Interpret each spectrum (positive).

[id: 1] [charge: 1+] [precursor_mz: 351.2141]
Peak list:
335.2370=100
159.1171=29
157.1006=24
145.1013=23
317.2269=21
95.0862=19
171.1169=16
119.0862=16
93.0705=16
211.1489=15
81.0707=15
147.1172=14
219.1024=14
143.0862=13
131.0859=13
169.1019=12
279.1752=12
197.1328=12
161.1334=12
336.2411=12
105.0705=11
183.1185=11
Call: Ion formula probably C20H31O5+. Estimated probability 0.64. Eluted at 4.7 min.
Peak formulas, by exact mass: 81.0707 C6H9+; 93.0705 C7H9+; 95.0862 C7H11+; 105.0705 C8H9+; 119.0862 C9H11+; 131.0859 C10H11+; 143.0862 C11H11+; 145.1013 C11H13+; 147.1172 C11H15+; 157.1006 C12H13+; 159.1171 C12H15+; 161.1334 C12H17+; 169.1019 C13H13+; 171.1169 C13H15+; 219.1024 C13H15O3+; 279.1752 C20H23O+ loss of H8O4

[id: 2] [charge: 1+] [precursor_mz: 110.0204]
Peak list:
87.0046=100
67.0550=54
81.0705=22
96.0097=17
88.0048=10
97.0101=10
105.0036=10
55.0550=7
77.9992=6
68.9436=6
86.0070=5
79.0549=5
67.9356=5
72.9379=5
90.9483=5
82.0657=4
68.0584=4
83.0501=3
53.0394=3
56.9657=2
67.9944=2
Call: No formula scored well. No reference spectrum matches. Eluted at 4.7 min.

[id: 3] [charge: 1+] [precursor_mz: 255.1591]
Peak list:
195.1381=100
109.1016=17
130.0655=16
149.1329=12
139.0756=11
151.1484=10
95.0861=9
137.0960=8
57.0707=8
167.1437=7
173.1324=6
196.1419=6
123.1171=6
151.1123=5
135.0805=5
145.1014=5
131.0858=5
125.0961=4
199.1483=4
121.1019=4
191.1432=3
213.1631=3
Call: Likely formula C14H22O4 ([M+H]+, ion C14H23O4+). Estimated probability 0.88. Eluted at 4.8 min.
Peak formulas, by exact mass: 57.0707 C4H9+; 95.0861 C7H11+; 109.1016 C8H13+; 123.1171 C9H15+; 125.0961 C8H13O+; 131.0858 C10H11+; 135.0805 C9H11O+; 137.0960 C9H13O+; 139.0756 C8H11O2+; 145.1014 C11H13+; 149.1329 C11H17+; 151.1123 C10H15O+; 151.1484 C11H19+; 167.1437 C11H19O+ loss of C3H4O3; 173.1324 C13H17+ loss of CH6O4; 195.1381 C12H19O2+ loss of C2H4O2

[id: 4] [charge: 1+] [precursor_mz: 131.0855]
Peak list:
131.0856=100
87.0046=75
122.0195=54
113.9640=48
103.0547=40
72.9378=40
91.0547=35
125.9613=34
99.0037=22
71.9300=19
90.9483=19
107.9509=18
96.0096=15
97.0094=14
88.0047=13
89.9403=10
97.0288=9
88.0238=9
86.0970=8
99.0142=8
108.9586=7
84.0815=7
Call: Precursor loses C2H4 to 103.0547. Low-mass fragments fit 103.0547 C8H7+, 91.0547 C7H7+. No formula scored well. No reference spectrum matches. Eluted at 4.8 min.

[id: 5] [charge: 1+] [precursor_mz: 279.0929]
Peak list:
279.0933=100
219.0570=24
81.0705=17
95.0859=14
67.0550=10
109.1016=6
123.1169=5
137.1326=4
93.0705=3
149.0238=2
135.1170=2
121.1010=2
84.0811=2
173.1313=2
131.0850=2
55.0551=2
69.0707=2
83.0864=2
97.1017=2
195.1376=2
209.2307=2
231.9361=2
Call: Composition C18H16OP+; not identified further. Eluted at 4.8 min.

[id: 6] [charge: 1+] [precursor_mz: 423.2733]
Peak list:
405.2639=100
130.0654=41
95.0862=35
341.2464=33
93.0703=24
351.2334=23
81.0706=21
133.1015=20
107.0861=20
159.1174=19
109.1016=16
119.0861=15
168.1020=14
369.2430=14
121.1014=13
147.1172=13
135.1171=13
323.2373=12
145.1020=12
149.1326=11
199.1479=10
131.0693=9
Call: Likely formula C24H38O6 ([M+H]+, ion C24H39O6+). This scan alone may not settle the call. Estimated probability 0.88. Eluted at 4.8 min.
Peak formulas, by exact mass: 81.0706 C6H9+; 93.0703 C7H9+; 95.0862 C7H11+; 107.0861 C8H11+; 109.1016 C8H13+; 119.0861 C9H11+; 121.1014 C9H13+; 133.1015 C10H13+; 135.1171 C10H15+; 145.1020 C11H13+; 147.1172 C11H15+; 149.1326 C11H17+; 159.1174 C12H15+; 199.1479 C15H19+; 323.2373 C23H31O+; 351.2334 C24H31O2+ loss of H8O4; 369.2430 C24H33O3+ loss of 3 H2O; 405.2639 C24H37O5+ loss of H2O

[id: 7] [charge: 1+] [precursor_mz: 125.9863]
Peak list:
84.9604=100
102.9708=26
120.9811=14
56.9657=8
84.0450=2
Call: Reads as calcium adduct ion (CaC3H4NO2+). Estimated probability 0.65. Eluted at 4.8 min.

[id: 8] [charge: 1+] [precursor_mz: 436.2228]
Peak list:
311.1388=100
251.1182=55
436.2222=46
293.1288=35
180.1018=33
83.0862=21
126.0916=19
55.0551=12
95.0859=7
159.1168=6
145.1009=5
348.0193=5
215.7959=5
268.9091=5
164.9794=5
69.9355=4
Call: Candidate ion formulas, none certain: C25H30N3O4+ 0.85. Top candidate: [M+H]+ of C25H29N3O4. Under C25H30N3O4+: peaks explained: 311.1388 C18H19N2O3+, 293.1288 C18H17N2O2+, 251.1182 C16H15N2O+, 180.1018 C10H14NO2+, 159.1168 C12H15+, 145.1009 C11H13+, 126.0916 C7H12NO+, 95.0859 C7H11+, 83.0862 C6H11+, 55.0551 C4H7+. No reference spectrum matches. Eluted at 4.9 min.

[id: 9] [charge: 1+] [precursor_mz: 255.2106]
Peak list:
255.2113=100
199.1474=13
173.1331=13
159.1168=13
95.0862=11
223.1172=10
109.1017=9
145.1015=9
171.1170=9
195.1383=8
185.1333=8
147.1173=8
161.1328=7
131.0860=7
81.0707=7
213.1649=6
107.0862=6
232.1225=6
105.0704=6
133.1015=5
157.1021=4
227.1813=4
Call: Composition C19H27+; not identified further. Likely class: Steroids and steroid derivatives. Estimated probability 1.00. Eluted at 4.9 min.
Peak formulas, by exact mass: 81.0707 C6H9+; 95.0862 C7H11+; 105.0704 C8H9+; 107.0862 C8H11+; 109.1017 C8H13+; 131.0860 C10H11+; 133.1015 C10H13+; 145.1015 C11H13+; 147.1173 C11H15+; 157.1021 C12H13+ loss of C7H14; 159.1168 C12H15+ loss of C7H12; 161.1328 C12H17+ loss of C7H10; 171.1170 C13H15+ loss of C6H12; 173.1331 C13H17+ loss of C6H10; 185.1333 C14H17+ loss of C5H10; 213.1649 C16H21+ loss of C3H6; 255.2113 C19H27+ (precursor)

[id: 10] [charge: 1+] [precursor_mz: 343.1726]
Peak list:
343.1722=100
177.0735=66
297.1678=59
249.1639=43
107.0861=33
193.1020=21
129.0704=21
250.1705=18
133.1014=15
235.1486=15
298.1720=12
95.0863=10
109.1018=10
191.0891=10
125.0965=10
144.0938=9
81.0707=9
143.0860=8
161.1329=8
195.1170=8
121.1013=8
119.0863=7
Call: Ion formula probably C21H27O2S+. Estimated probability 0.58. Eluted at 4.9 min.
Peak formulas, by exact mass: 81.0707 C6H9+; 95.0863 C7H11+; 107.0861 C8H11+; 109.1018 C8H13+; 119.0863 C9H11+; 121.1013 C9H13+; 125.0965 C8H13O+; 129.0704 C10H9+; 133.1014 C10H13+; 143.0860 C11H11+; 144.0938 C11H12+•; 161.1329 C12H17+; 177.0735 C11H13S+; 191.0891 C12H15S+; 193.1020 C15H13+; 195.1170 C15H15+; 235.1486 C18H19+; 249.1639 C19H21+ loss of C2H6O2S; 297.1678 C20H25S+ loss of CH2O2; 343.1722 C21H27O2S+ (precursor)

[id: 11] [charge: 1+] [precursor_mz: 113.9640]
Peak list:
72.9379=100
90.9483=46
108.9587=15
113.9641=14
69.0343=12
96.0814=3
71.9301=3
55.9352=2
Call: Reads as iron adduct ion (FeC2H4NO+). Estimated probability 0.97. Eluted at 4.9 min.

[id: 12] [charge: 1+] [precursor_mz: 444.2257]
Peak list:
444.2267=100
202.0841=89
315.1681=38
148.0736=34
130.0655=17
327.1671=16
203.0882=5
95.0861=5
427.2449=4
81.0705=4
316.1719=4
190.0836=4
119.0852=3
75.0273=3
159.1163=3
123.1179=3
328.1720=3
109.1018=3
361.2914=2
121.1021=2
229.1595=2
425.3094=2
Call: Ion formula probably C25H31N3NaO3+. Estimated probability 0.89. Eluted at 4.9 min.
Peak formulas, by exact mass: 81.0705 C6H9+; 95.0861 C7H11+; 130.0655 C9H8N+; 148.0736 C7H11NNaO+; 190.0836 C9H13NNaO2+; 202.0841 C10H13NNaO2+; 315.1681 C16H24N2NaO3+; 444.2267 C25H31N3NaO3+ (precursor)

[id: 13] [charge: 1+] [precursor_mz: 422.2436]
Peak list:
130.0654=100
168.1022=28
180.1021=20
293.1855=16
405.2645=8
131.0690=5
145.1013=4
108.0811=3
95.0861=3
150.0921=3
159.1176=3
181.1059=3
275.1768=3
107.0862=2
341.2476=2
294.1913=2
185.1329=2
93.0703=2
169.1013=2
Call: Likely formula C25H31N3O3 ([M+H]+, ion C25H32N3O3+). Estimated probability 0.88. Eluted at 4.9 min.
Peak formulas, by exact mass: 130.0654 C9H8N+; 168.1022 C9H14NO2+; 180.1021 C10H14NO2+

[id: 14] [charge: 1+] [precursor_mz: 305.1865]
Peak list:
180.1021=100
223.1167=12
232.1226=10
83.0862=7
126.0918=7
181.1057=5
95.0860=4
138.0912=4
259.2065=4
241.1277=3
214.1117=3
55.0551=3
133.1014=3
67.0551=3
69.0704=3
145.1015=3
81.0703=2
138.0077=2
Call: Ion formula probably C17H25N2O3+. This scan alone may not settle the call. Estimated probability 0.64. Eluted at 4.9 min.
Peak formulas, by exact mass: 83.0862 C6H11+; 95.0860 C7H11+; 126.0918 C7H12NO+; 138.0912 C8H12NO+; 180.1021 C10H14NO2+

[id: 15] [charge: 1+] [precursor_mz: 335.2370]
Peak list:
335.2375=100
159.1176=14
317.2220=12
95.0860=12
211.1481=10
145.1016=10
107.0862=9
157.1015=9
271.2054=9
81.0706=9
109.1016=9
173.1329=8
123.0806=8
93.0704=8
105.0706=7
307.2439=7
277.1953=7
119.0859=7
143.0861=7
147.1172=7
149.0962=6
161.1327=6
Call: Ion formula probably C24H31O+. Estimated probability 0.77. Eluted at 4.9 min.
Peak formulas, by exact mass: 81.0706 C6H9+; 93.0704 C7H9+; 95.0860 C7H11+; 105.0706 C8H9+; 107.0862 C8H11+; 109.1016 C8H13+; 119.0859 C9H11+; 123.0806 C8H11O+; 143.0861 C11H11+; 145.1016 C11H13+; 147.1172 C11H15+; 149.0962 C10H13O+; 157.1015 C12H13+; 159.1176 C12H15+; 161.1327 C12H17+; 173.1329 C13H17+; 211.1481 C16H19+; 271.2054 C19H27O+ loss of C5H4; 277.1953 C21H25+ loss of C3H6O; 307.2439 C23H31+ loss of CO; 335.2375 C24H31O+ (precursor)

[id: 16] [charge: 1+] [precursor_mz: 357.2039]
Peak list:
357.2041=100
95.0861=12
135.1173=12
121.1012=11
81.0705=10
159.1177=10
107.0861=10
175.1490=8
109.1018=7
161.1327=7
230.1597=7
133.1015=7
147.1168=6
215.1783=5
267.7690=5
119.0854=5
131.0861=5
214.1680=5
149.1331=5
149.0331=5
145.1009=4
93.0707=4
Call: Likely formula C20H30O4 ([M+Na]+, ion C20H30NaO4+). Estimated probability 0.71. Eluted at 4.9 min.
Peak formulas, by exact mass: 81.0705 C6H9+; 93.0707 C7H9+; 95.0861 C7H11+; 107.0861 C8H11+; 109.1018 C8H13+; 119.0854 C9H11+; 121.1012 C9H13+; 131.0861 C10H11+; 133.1015 C10H13+; 135.1173 C10H15+; 145.1009 C11H13+; 147.1168 C11H15+; 149.1331 C11H17+; 159.1177 C12H15+; 161.1327 C12H17+; 175.1490 C13H19+; 357.2041 C20H30NaO4+ (precursor)

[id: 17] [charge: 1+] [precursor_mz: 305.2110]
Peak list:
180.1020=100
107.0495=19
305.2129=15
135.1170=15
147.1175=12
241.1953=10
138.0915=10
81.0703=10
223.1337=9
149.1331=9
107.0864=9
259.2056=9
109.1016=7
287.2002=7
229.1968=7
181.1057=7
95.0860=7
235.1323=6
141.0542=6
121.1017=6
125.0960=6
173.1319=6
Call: Likely formula C19H28O3 ([M+H]+, ion C19H29O3+). Much of the strong signal is not assigned to this ion. Eluted at 5.0 min.

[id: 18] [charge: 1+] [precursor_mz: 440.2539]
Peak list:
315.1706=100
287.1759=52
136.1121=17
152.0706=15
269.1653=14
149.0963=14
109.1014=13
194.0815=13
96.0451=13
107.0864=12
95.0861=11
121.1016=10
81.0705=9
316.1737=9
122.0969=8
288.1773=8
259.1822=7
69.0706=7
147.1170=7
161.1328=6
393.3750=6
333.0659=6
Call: Ion formula probably C25H34N3O4+. This ion alone may not settle the call. Estimated probability 0.58. Eluted at 5.1 min.
Peak formulas, by exact mass: 69.0706 C5H9+; 81.0705 C6H9+; 95.0861 C7H11+; 96.0451 C5H6NO+; 107.0864 C8H11+; 109.1014 C8H13+; 121.1016 C9H13+; 122.0969 C8H12N+; 136.1121 C9H14N+; 147.1170 C11H15+; 149.0963 C10H13O+; 152.0706 C8H10NO2+; 161.1328 C12H17+; 194.0815 C10H12NO3+; 269.1653 C17H21N2O+; 287.1759 C17H23N2O2+; 315.1706 C18H23N2O3+

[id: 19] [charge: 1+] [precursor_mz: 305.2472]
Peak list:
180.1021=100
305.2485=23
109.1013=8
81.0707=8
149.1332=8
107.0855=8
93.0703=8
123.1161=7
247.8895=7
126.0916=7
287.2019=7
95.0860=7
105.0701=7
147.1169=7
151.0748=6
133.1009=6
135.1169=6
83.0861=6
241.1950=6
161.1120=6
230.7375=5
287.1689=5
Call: Composition C20H33O2+; not identified further. Much of the strong signal is not assigned to this ion. Eluted at 5.1 min.

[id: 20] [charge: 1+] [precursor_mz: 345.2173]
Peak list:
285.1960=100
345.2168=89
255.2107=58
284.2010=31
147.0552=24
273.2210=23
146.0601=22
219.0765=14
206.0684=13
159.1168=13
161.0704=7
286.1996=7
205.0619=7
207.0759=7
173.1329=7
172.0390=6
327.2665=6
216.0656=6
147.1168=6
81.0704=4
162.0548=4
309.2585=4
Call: Likely formula C20H28N2O3 ([M+H]+, ion C20H29N2O3+). This scan alone may not settle the call. Estimated probability 0.79. Eluted at 5.1 min.
Peak formulas, by exact mass: 81.0704 C6H9+; 146.0601 C9H8NO+; 147.0552 C8H7N2O+; 147.1168 C11H15+; 159.1168 C12H15+; 161.0704 C9H9N2O+; 162.0548 C9H8NO2+; 172.0390 C10H6NO2+; 173.1329 C13H17+; 205.0619 C10H9N2O3+; 206.0684 C10H10N2O3+•; 207.0759 C10H11N2O3+; 216.0656 C12H10NO3+; 219.0765 C11H11N2O3+; 255.2107 C19H27+ loss of CH2N2O3; 273.2210 C19H29O+ loss of CN2O2; 284.2010 C19H26NO+ loss of CH3NO2; 285.1960 C18H25N2O+ loss of C2H4O2; 345.2168 C20H29N2O3+ (precursor)

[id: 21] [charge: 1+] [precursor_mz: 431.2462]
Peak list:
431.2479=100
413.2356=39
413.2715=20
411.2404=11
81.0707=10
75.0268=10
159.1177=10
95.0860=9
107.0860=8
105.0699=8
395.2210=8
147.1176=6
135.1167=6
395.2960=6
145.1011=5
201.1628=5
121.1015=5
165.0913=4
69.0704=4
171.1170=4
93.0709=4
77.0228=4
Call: Precursor loses HF to 411.2404. Low-mass fragments fit 171.1170 C13H15+, 159.1177 C12H15+, 147.1176 C11H15+, 145.1011 C11H13+, 135.1167 C10H15+, 121.1015 C9H13+, 107.0860 C8H11+, 105.0699 C8H9+, 95.0860 C7H11+, 69.0704 C5H9+. No formula scored well. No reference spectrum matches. Eluted at 5.1 min.

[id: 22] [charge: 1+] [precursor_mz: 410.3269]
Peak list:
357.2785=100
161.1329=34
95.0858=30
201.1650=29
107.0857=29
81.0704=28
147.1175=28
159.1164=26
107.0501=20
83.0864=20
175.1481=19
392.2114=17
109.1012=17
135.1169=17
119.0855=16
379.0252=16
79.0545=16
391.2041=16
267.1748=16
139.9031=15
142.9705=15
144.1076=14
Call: [M+NH4]+ of C24H40O4; probably ChenoDeoxyCholic acid, CC(CCC(=O)O)C1CCC2C3C(O)CC4CC(O)CCC4(C)C3CCC12C or a near isomer. Likely class: Steroids and steroid derivatives. Estimated probability 0.82. Eluted at 5.1 min.
Ranked candidates for C24H40O4 [M+NH4]+: 0.30 Hyodeoxycholic acid, CC(CCC(=O)O)C1CCC2C3CC(O)C4CC(O)CCC4(C)C3CCC12C; 0.10 CC(CCC(=O)O)C1CCC2C3CCC4CC(O)CCC4(C)C3C(O)CC12C; 0.09 11beta,12beta-Dihydroxy-5beta-cholan-24-oic Acid, CC(CCC(=O)O)C1CCC2C3CCC4CCCCC4(C)C3C(O)C(O)C12C; 0.06 ChenoDeoxyCholic acid, CC(CCC(=O)O)C1CCC2C3C(O)CC4CC(O)CCC4(C)C3CCC12C; 0.06 CC(CC(=O)O)C1CCC2C3C(CCC12C)C1(C)CCC(O)CC1CC3(C)O; 0.39 other
Peak formulas, by exact mass: 79.0545 C6H7+; 81.0704 C6H9+; 83.0864 C6H11+; 95.0858 C7H11+; 107.0501 C7H7O+; 107.0857 C8H11+; 109.1012 C8H13+; 119.0855 C9H11+; 135.1169 C10H15+; 147.1175 C11H15+; 159.1164 C12H15+; 161.1329 C12H17+; 175.1481 C13H19+; 201.1650 C15H21+; 357.2785 C24H37O2+ loss of 2 H2O + NH3

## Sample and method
Sample origin: Rattus norvegicus
Mass spectrometer: Q Exactive
Preparation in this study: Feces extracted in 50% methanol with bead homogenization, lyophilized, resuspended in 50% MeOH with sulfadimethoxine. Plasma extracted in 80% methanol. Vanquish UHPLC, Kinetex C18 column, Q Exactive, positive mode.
Run details: extract: methanol-water methanol-water (1:1); latitude and longitude as deposited: 42.06 N, 87.67 W; strain: Sprague Dawley; method: C18 reverse phase, positive mode, Q Exactive; time: time point 2; material: feces; treatment: control diet
Project: ONR Primary - Stool and Plasma
MassIVE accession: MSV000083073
